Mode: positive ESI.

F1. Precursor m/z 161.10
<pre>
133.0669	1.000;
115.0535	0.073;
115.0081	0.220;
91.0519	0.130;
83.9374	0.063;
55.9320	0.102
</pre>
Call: Likely inorganic or metal-containing ion. A better scan would help confirm this. Estimated probability 0.78. tR 6.0 min.

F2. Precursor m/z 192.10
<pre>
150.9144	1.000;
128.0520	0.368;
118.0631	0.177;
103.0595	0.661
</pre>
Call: Likely inorganic or metal-containing ion. A better scan would help confirm this. Estimated probability 0.78. tR 6.0 min.

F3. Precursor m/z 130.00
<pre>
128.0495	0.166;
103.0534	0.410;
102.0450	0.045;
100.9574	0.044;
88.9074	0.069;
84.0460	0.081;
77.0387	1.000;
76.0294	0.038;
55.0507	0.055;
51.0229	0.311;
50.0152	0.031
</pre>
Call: Likely inorganic or metal-containing ion. A better scan would help confirm this. Estimated probability 0.78. tR 6.0 min.

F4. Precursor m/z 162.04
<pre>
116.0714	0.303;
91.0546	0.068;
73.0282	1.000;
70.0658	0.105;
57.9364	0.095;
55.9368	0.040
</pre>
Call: Small ions: 73.0282 C3H5O2+. tR 6.0 min.

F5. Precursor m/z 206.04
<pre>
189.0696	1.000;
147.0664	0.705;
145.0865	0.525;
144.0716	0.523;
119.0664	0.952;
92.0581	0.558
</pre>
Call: Likely siloxane background ion. A better scan would help confirm this. Estimated probability 0.93. tR 6.0 min.

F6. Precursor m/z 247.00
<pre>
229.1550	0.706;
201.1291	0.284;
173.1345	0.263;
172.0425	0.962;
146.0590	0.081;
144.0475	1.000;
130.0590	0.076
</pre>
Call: Likely inorganic or metal-containing ion. A better scan would help confirm this. Estimated probability 0.78. tR 6.0 min.

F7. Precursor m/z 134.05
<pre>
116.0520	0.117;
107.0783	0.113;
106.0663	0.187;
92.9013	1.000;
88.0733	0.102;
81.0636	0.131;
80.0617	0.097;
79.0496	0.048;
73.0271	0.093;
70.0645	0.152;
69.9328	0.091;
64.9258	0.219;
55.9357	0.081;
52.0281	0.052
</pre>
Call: Likely inorganic or metal-containing ion. A better scan would help confirm this. Estimated probability 0.78. tR 6.0 min.

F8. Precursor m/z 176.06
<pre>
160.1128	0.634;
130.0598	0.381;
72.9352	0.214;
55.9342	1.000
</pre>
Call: Likely inorganic or metal-containing ion. A better scan would help confirm this. Estimated probability 0.78. tR 6.0 min.

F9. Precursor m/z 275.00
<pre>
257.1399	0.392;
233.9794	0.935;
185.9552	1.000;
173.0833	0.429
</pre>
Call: Likely inorganic or metal-containing ion. A better scan would help confirm this. Estimated probability 0.78. The spectrum may be mixed. tR 6.0 min.

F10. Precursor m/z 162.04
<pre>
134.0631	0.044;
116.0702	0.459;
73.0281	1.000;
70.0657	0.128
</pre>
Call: Small ions: 73.0281 C3H5O2+. tR 6.0 min.

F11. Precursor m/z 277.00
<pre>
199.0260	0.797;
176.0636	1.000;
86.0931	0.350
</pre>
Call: Likely inorganic or metal-containing ion. A better scan would help confirm this. Estimated probability 0.78. tR 6.0 min.

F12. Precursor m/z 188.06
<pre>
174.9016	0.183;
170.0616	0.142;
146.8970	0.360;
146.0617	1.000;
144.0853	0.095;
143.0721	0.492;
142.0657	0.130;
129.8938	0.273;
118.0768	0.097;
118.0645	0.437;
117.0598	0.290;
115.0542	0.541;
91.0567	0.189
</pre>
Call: Likely inorganic or metal-containing ion. A better scan would help confirm this. Estimated probability 0.78. tR 6.0 min.

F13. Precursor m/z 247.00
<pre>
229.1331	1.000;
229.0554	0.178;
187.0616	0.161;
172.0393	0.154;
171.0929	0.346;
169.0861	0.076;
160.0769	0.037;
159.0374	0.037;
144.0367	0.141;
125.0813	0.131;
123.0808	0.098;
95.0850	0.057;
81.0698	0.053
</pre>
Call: Likely inorganic or metal-containing ion. A better scan would help confirm this. Estimated probability 0.78. tR 6.0 min.

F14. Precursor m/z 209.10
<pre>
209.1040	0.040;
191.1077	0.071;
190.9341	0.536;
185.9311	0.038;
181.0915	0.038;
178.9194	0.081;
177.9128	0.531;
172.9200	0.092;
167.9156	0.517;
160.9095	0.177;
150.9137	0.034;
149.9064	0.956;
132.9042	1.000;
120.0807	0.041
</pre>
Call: Likely inorganic or metal-containing ion. Estimated probability 0.80. tR 6.0 min.

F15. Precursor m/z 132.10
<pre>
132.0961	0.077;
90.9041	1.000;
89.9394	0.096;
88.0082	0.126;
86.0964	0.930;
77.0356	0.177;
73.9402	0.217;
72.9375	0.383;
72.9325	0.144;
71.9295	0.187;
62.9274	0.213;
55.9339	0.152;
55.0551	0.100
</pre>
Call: Small ions: 86.0964 C5H12N+. Commonly read as 86.0964 (leucine or isoleucine immonium), though other structures fit. tR 6.0 min.

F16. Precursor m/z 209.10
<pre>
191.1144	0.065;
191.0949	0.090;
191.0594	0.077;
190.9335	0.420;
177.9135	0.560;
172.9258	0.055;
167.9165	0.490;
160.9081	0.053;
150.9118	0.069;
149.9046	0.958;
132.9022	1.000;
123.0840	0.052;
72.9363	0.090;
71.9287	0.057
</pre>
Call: Likely inorganic or metal-containing ion. Estimated probability 0.80. tR 6.0 min.

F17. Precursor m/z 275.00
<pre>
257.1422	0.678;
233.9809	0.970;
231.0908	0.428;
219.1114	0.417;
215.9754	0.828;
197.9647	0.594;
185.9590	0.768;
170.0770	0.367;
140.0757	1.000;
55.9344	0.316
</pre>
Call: Likely inorganic or metal-containing ion. A better scan would help confirm this. Estimated probability 0.78. tR 6.0 min.

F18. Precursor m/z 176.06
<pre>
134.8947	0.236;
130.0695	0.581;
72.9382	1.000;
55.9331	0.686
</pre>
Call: Likely inorganic or metal-containing ion. A better scan would help confirm this. Estimated probability 0.78. tR 6.0 min.

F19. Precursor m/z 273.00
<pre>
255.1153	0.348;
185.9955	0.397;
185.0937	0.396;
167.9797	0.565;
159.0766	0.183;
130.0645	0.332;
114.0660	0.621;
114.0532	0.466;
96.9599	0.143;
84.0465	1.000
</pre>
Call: Unknown. tR 6.0 min.

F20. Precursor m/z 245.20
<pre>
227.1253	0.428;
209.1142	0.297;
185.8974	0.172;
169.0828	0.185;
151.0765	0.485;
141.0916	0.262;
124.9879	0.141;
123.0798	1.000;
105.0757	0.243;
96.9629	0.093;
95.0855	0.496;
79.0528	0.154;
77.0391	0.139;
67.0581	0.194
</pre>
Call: Likely inorganic or metal-containing ion. A better scan would help confirm this. Estimated probability 0.78. tR 6.0 min.

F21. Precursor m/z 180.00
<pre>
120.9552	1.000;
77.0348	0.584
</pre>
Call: Likely inorganic or metal-containing ion. A better scan would help confirm this. Estimated probability 0.78. tR 6.0 min.

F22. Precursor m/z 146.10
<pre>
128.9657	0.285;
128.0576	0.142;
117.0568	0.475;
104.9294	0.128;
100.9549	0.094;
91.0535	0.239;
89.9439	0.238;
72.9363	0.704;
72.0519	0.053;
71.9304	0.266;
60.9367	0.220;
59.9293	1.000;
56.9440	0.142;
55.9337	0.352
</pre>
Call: Likely inorganic or metal-containing ion. Estimated probability 0.80. tR 6.0 min.

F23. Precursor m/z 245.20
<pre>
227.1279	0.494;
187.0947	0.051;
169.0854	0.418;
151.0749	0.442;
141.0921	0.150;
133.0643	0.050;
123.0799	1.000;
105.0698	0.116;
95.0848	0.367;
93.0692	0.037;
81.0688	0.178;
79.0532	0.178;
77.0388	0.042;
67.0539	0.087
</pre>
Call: Likely inorganic or metal-containing ion. A better scan would help confirm this. Estimated probability 0.78. tR 6.0 min.

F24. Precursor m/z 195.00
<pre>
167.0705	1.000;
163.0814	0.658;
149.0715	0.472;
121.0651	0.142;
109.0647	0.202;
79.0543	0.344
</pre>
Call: Not annotated. tR 6.0 min.

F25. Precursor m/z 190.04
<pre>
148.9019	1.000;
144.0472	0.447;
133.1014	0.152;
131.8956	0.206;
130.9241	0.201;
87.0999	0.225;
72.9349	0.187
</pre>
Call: Likely inorganic or metal-containing ion. Estimated probability 0.80. tR 6.0 min.

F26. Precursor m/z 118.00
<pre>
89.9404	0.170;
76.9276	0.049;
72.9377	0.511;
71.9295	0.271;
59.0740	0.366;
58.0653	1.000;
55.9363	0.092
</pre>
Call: Likely inorganic or metal-containing ion. Estimated probability 0.80. tR 6.0 min.

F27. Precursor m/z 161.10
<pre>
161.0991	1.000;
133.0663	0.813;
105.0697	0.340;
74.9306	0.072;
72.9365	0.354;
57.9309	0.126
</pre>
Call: Likely inorganic or metal-containing ion. A better scan would help confirm this. Estimated probability 0.78. tR 6.0 min.

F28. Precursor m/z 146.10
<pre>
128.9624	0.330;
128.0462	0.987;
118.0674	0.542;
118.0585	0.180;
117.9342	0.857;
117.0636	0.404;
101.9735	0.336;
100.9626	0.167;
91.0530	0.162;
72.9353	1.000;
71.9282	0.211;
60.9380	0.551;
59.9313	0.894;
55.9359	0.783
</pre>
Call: Likely inorganic or metal-containing ion. A better scan would help confirm this. Estimated probability 0.78. tR 6.0 min.

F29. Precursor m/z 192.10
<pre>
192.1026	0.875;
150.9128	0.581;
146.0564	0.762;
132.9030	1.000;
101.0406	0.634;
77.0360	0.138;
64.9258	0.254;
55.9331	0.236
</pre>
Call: Likely inorganic or metal-containing ion. A better scan would help confirm this. Estimated probability 0.78. tR 6.0 min.

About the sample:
Organism or sample type: Mus musculus
MS platform: ABI Sciex 5600 TripleTOF
Treatment: none (chow diet)
Material: serum
Genotype: Ahr heterozygous (Ahr+/-)
Sample: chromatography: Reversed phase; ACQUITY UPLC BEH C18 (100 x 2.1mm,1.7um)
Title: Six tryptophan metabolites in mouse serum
